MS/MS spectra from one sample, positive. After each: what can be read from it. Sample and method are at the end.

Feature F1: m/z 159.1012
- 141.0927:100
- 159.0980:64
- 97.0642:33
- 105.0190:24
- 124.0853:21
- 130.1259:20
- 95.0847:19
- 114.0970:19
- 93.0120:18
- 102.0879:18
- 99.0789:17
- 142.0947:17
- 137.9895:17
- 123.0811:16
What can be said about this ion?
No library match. No formula scored well. Neutral losses: C2H4O2 to 99.0789, CH2O2 + H2O to 95.0847. Small ions: 95.0847 C7H11+. RT = 92 s

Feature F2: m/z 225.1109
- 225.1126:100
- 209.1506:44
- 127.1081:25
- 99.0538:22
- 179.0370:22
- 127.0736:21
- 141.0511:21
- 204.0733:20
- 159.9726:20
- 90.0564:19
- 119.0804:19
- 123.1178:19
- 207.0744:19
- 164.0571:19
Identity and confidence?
Ion formula probably C12H17O4+. This spectrum alone may not be enough to confirm it. Much of the strong signal is not assigned to this ion. RT = 93 s

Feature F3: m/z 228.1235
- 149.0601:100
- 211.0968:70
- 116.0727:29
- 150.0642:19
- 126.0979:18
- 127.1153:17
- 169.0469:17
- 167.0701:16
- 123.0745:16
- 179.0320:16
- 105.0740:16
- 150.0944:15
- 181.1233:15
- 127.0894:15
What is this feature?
Likely formula C11H17NO4 ([M+H]+, ion C11H18NO4+). Much of the strong signal is not assigned to this ion. RT = 103 s

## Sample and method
Source: Homo sapiens
Mass spectrometer: maXis
Preparation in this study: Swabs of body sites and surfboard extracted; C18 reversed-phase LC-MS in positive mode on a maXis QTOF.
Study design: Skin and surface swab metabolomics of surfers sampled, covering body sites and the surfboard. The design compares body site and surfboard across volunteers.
Material: skin swab: Foot
Method: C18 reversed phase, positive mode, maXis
Study: Surferbiome Ireland
